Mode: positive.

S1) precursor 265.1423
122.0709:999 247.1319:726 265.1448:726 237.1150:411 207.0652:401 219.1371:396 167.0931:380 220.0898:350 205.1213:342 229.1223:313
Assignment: Ion C15H21O4+, likely [M+H]+ of C15H20O4; structure open. Retention 0.5 min.

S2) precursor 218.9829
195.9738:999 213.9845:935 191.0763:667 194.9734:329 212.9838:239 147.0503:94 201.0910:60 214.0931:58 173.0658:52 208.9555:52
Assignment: Likely inorganic or metal-containing ion. Estimated probability 0.80. Retention 0.6 min.

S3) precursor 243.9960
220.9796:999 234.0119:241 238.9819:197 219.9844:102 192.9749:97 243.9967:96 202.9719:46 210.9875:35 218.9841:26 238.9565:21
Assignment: Likely inorganic or metal-containing ion. Estimated probability 0.80. Retention 0.6 min.

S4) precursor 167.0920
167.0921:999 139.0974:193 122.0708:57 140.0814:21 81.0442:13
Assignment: [M+H]+ of C7H10N4O; best candidate, uncertain: 4-amino-5-formamidomethyl-2-methylpyrimidine, Cc1ncc(CNC=O)c(N)n1. Estimated probability 0.65. Retention 0.8 min.
Possible structures for C7H10N4O [M+H]+ (probability): 4-amino-5-formamidomethyl-2-methylpyrimidine, Cc1ncc(CNC=O)c(N)n1: 0.65; not listed: 0.35
Fragment ions: 81.0442 C4H5N2+; 122.0708 C6H8N3+; 139.0974 C6H11N4+; 140.0814 C6H10N3O+; 167.0921 precursor

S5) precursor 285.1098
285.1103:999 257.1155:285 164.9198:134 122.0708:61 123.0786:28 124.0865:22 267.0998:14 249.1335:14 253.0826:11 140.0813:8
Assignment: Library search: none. No formula scored well. Losses from the precursor: CO to 257.1155. Small ions: 124.0865 C6H10N3+, 122.0708 C6H8N3+. Retention 0.8 min.

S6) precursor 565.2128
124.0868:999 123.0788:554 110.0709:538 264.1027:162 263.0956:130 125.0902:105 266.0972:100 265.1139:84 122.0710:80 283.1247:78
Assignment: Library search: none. No formula scored well. Small ions: 124.0868 C6H10N3+, 122.0710 C6H8N3+, 110.0709 C5H8N3+. Possible markers: 110.0709 (histidine immonium). Retention 0.9 min.

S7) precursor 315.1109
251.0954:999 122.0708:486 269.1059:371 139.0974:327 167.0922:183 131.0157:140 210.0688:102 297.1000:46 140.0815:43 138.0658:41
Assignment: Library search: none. Candidate ion formulas, none certain: C12H19N4O4S+ 0.89. If right, neutral C12H18N4O4S, [M+H]+. If C12H19N4O4S+: peaks explained: 297.1000 C12H17N4O3S+, 269.1059 C11H17N4O2S+, 251.0954 C11H15N4OS+, 210.0688 C9H12N3OS+, 167.0922 C7H11N4O+, 140.0815 C6H10N3O+, 139.0974 C6H11N4+, 138.0658 C6H8N3O+, 131.0157 C5H7O2S+, 122.0708 C6H8N3+. Losses from the precursor: CH2O2 to 269.1059, CH2O2 + H2O to 251.0954. Retention 0.9 min.

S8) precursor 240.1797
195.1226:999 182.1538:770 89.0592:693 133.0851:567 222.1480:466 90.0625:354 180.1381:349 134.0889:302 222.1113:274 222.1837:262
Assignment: Best ion formula, uncertain: C10H26NO5+. A better scan would help confirm this. Retention 1.2 min.

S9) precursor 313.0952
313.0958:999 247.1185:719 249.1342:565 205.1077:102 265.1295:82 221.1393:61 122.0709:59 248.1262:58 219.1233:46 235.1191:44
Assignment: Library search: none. Candidate ion formulas, none certain: C12H17N4O4S+ 0.69. If right, neutral C12H16N4O4S, [M+H]+. If C12H17N4O4S+: assigned ions: 265.1295 C12H17N4O3+, 249.1342 C12H17N4O2+, 247.1185 C12H15N4O2+, 235.1191 C11H15N4O2+, 221.1393 C11H17N4O+, 219.1233 C11H15N4O+, 205.1077 C10H13N4O+, 122.0709 C6H8N3+. Retention 1.3 min.

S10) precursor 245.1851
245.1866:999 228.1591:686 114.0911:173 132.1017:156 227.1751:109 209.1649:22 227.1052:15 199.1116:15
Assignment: [M+H]+ of C12H24N2O3, probably N-(6-aminohexanoyl)-6-aminohexanoic acid, NCCCCCC(=O)NCCCCCC(=O)O. Likely class: Fatty Acyls. Estimated probability 0.73. Retention 1.4 min.
Possible structures for C12H24N2O3 [M+H]+ (probability): N-(6-aminohexanoyl)-6-aminohexanoic acid, NCCCCCC(=O)NCCCCCC(=O)O: 0.73; not listed: 0.27
Fragment ions: 114.0911 C6H12NO+; 132.1017 C6H14NO2+; 227.1751 C12H23N2O2+; 228.1591 C12H22NO3+; 245.1866 precursor

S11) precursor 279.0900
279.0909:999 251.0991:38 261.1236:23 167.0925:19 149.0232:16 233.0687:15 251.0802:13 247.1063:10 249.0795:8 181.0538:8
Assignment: Best ion formula, uncertain: C12H15N4O2S+. This ion alone may not settle the call. Retention 1.5 min.

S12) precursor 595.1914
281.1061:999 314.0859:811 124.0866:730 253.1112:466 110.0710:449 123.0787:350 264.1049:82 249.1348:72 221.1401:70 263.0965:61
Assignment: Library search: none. No formula scored well. Small ions: 124.0866 C6H10N3+, 110.0710 C5H8N3+. Possible markers: 110.0710 (histidine immonium). Retention 1.6 min.

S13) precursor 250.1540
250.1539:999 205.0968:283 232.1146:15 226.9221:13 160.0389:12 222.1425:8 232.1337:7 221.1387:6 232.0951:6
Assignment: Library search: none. Candidate ion formulas, none certain: C13H20N3O2+ 0.20. Losses from the precursor: C2H7N to 205.0968. Retention 1.6 min.

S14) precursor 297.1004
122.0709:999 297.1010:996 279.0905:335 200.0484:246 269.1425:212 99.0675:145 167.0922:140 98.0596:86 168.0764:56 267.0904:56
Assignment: Best ion formula, uncertain: C12H17N4O3S+. Estimated probability 0.65. Retention 1.7 min.
Fragment ions: 98.0596 C5H8NO+; 122.0709 C6H8N3+; 167.0922 C7H11N4O+; 168.0764 C7H10N3O2+; 200.0484 C7H10N3O2S+; 267.0904 C11H15N4O2S+; 279.0905 C12H15N4O2S+; 297.1010 precursor

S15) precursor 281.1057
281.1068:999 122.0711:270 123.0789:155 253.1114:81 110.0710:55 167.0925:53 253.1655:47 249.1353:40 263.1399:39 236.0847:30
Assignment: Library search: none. Candidate ion formulas, none certain: C12H17N4O2S+ 0.66. If right, neutral C12H16N4O2S, [M+H]+. If C12H17N4O2S+: peaks explained: 253.1114 C11H17N4OS+, 236.0847 C11H14N3OS+, 167.0925 C7H11N4O+, 122.0711 C6H8N3+, 110.0710 C5H8N3+. Losses from the precursor: CO to 253.1114, CH3NO to 236.0847. Retention 1.7 min.

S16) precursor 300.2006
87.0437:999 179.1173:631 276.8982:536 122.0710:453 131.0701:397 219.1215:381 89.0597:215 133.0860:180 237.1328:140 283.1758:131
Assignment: [M+NH4]+ of C12H26O7; best candidate, uncertain: Hexaethylene glycol, OCCOCCOCCOCCOCCOCCO. The call may need more than this one scan. Estimated probability 0.55. Retention 1.8 min.
Possible structures for C12H26O7 [M+NH4]+ (probability): Hexaethylene glycol, OCCOCCOCCOCCOCCOCCO: 0.55; not listed: 0.45
Fragment ions: 87.0437 C4H7O2+; 89.0597 C4H9O2+; 131.0701 C6H11O3+; 133.0860 C6H13O3+; 219.1215 C10H19O5+; 237.1328 C10H21O6+

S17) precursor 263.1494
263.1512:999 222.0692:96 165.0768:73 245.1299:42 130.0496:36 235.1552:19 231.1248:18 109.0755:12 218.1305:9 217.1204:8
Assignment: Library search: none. No formula scored well. Losses from the precursor: CO to 235.1552, CH4O to 231.1248. Small ions: 109.0755 C6H9N2+. Retention 1.9 min.

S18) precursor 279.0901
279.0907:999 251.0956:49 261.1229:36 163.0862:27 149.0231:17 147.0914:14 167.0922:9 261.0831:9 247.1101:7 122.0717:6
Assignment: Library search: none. No formula scored well. Losses from the precursor: CO to 251.0956. Small ions: 167.0922 C7H11N4O+, 147.0914 C9H11N2+. Retention 1.9 min.

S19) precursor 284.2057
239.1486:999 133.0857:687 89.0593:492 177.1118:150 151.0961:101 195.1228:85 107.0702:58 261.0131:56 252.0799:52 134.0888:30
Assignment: [M+NH4]+ of C12H26O6; best candidate, uncertain: 3,6,9,12,15-Pentaoxaheptadecan-1-ol, CCOCCOCCOCCOCCOCCO. Likely class: Organooxygen compounds. Estimated probability 0.55. Retention 1.9 min.
Possible structures for C12H26O6 [M+NH4]+ (probability): 3,6,9,12,15-Pentaoxaheptadecan-1-ol, CCOCCOCCOCCOCCOCCO: 0.55; not listed: 0.45
Fragment ions: 89.0593 C4H9O2+; 107.0702 C4H11O3+; 133.0857 C6H13O3+; 151.0961 C6H15O4+; 195.1228 C8H19O5+; 239.1486 C10H23O6+

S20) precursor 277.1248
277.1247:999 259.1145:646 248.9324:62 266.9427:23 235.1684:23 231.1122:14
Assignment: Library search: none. Candidate ion formulas, none certain: C16H21O2S+ 0.18. Losses from the precursor: H2O to 259.1145. Retention 1.9 min.

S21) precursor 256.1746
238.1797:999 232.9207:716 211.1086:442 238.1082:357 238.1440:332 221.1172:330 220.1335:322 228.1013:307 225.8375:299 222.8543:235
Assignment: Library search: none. No formula scored well. Retention 2.0 min.

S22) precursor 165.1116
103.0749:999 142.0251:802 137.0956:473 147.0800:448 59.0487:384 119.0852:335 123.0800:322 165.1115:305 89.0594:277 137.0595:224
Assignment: [M+H]+ of C7H16O4; best candidate, uncertain: Triethylene glycol monomethyl ether, COCCOCCOCCO. Retention 2.0 min.

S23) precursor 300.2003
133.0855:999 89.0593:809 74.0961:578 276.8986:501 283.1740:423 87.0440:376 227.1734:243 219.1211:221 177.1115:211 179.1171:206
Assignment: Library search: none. No formula scored well. Losses from the precursor: NH3 to 283.1740. Small ions: 89.0593 C4H9O2+, 87.0440 C4H7O2+, 74.0961 C4H12N+. Possible markers: 89.0593 (polyethylene glycol unit). Retention 2.2 min.

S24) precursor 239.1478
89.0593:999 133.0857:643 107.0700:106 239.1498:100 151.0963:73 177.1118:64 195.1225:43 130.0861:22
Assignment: [M+H]+ of C10H22O6, probably pentaethylene glycol, OCCOCCOCCOCCOCCO. Estimated probability 0.76. Retention 2.2 min.
Possible structures for C10H22O6 [M+H]+ (probability): pentaethylene glycol, OCCOCCOCCOCCOCCO: 0.76; not listed: 0.24
Fragment ions: 89.0593 C4H9O2+; 107.0700 C4H11O3+; 133.0857 C6H13O3+; 151.0963 C6H15O4+; 177.1118 C8H17O4+; 195.1225 C8H19O5+; 239.1498 precursor

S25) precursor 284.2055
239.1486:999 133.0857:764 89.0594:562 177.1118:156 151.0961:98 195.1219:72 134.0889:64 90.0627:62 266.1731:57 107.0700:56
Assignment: [M+NH4]+ of C12H26O6; best candidate, uncertain: 3,6,9,12,15-Pentaoxaheptadecan-1-ol, CCOCCOCCOCCOCCOCCO. Likely class: Organooxygen compounds. Estimated probability 0.54. Retention 2.3 min.
Possible structures for C12H26O6 [M+NH4]+ (probability): 3,6,9,12,15-Pentaoxaheptadecan-1-ol, CCOCCOCCOCCOCCOCCO: 0.54; not listed: 0.46
Fragment ions: 89.0594 C4H9O2+; 107.0700 C4H11O3+; 133.0857 C6H13O3+; 151.0961 C6H15O4+; 195.1219 C8H19O5+; 239.1486 C10H23O6+

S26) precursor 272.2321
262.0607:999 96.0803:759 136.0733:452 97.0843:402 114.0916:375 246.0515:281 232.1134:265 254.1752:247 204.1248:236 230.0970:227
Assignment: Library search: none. No formula scored well. Small ions: 114.0916 C6H12NO+, 96.0803 C6H10N+. Retention 2.4 min.

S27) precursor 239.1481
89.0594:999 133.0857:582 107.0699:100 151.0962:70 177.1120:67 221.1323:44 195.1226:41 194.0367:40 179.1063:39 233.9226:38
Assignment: [M+H]+ of C10H22O6, probably pentaethylene glycol, OCCOCCOCCOCCOCCO. Likely class: Organooxygen compounds. Estimated probability 0.75. Retention 2.6 min.
Possible structures for C10H22O6 [M+H]+ (probability): pentaethylene glycol, OCCOCCOCCOCCOCCO: 0.75; not listed: 0.25
Fragment ions: 89.0594 C4H9O2+; 107.0699 C4H11O3+; 133.0857 C6H13O3+; 151.0962 C6H15O4+; 177.1120 C8H17O4+; 195.1226 C8H19O5+

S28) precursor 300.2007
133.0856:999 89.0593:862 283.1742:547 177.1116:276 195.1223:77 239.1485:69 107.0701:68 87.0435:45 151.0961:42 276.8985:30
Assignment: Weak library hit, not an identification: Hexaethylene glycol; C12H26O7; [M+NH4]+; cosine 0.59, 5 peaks. No formula scored well. Losses from the precursor: NH3 to 283.1742. Small ions: 107.0701 C4H11O3+, 89.0593 C4H9O2+. Possible markers: 89.0593 (polyethylene glycol unit). Retention 2.7 min.

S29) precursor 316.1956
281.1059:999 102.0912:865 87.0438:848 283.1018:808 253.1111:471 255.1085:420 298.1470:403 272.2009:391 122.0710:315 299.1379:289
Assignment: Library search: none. No formula scored well. Small ions: 102.0912 C5H12NO+, 87.0438 C4H7O2+. Retention 2.7 min.

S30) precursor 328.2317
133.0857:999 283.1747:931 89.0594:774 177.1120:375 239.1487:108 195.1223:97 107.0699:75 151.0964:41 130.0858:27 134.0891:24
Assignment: [M+NH4]+ of C14H30O7; best candidate, uncertain: CCOCCOCCOCCOCCOCCOCCO. Estimated probability 0.63. Retention 2.8 min.
Possible structures for C14H30O7 [M+NH4]+ (probability): CCOCCOCCOCCOCCOCCOCCO: 0.63; not listed: 0.37
Fragment ions: 89.0594 C4H9O2+; 107.0699 C4H11O3+; 133.0857 C6H13O3+; 151.0964 C6H15O4+; 177.1120 C8H17O4+; 195.1223 C8H19O5+; 239.1487 C10H23O6+; 283.1747 C12H27O7+

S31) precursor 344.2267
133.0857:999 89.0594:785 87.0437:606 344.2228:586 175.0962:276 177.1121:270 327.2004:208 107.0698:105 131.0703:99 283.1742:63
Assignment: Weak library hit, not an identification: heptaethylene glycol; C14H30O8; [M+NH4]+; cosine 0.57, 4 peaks. No formula scored well. Losses from the precursor: NH3 to 327.2004. Small ions: 133.0857 C6H13O3+, 131.0703 C6H11O3+, 107.0698 C4H11O3+, 89.0594 C4H9O2+, 87.0437 C4H7O2+. Possible markers: 133.0857 (polyethylene glycol unit), 89.0594 (polyethylene glycol unit). Retention 2.8 min.

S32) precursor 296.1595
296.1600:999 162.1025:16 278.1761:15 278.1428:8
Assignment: Best ion formula, uncertain: C14H22N3O4+. This ion alone may not settle the call. Retention 2.9 min.

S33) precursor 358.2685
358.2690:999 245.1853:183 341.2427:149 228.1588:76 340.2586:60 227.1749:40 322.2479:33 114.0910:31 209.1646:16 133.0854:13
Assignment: [M+H]+ of C18H35N3O4, probably 6-[6-(6-aminohexanoylamino)hexanoylamino]hexanoic acid, NCCCCCC(=O)NCCCCCC(=O)NCCCCCC(=O)O. Estimated probability 0.78. Retention 2.9 min.
Possible structures for C18H35N3O4 [M+H]+ (probability): 6-[6-(6-aminohexanoylamino)hexanoylamino]hexanoic acid, NCCCCCC(=O)NCCCCCC(=O)NCCCCCC(=O)O: 0.78; not listed: 0.22
Fragment ions: 114.0910 C6H12NO+; 209.1646 C12H21N2O+; 227.1749 C12H23N2O2+; 228.1588 C12H22NO3+; 245.1853 C12H25N2O3+; 322.2479 C18H32N3O2+; 340.2586 C18H34N3O3+; 341.2427 C18H33N2O4+; 358.2690 precursor

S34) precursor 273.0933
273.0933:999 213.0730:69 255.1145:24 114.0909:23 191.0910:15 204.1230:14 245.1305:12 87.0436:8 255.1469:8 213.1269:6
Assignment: Ion C10H18NaO7+, likely [M+Na]+ of C10H18O7; structure open. Estimated probability 0.84. Retention 2.9 min.
Possible structures for C10H18O7 [M+Na]+ (probability): [2-acetyloxy-3-(2,3-dihydroxypropoxy)propyl] acetate, CC(=O)OCC(COCC(O)CO)OC(C)=O: 0.17; [3-(3-acetyloxy-2-hydroxypropoxy)-2-hydroxypropyl] acetate, CC(=O)OCC(O)COCC(O)COC(C)=O: 0.07; not listed: 0.76
Fragment ions: 87.0436 C4H7O2+; 191.0910 C8H15O5+; 213.0730 C8H14NaO5+; 273.0933 precursor

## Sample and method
Source given for the study: environmental samples
Instrument: LTQ Orbitrap Elite
Preparation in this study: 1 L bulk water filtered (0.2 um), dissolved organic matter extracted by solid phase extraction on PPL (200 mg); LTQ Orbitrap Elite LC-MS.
Extract: solid phase extraction, PPL 200 mg
Material: bulk seawater dissolved organic matter
Dataset: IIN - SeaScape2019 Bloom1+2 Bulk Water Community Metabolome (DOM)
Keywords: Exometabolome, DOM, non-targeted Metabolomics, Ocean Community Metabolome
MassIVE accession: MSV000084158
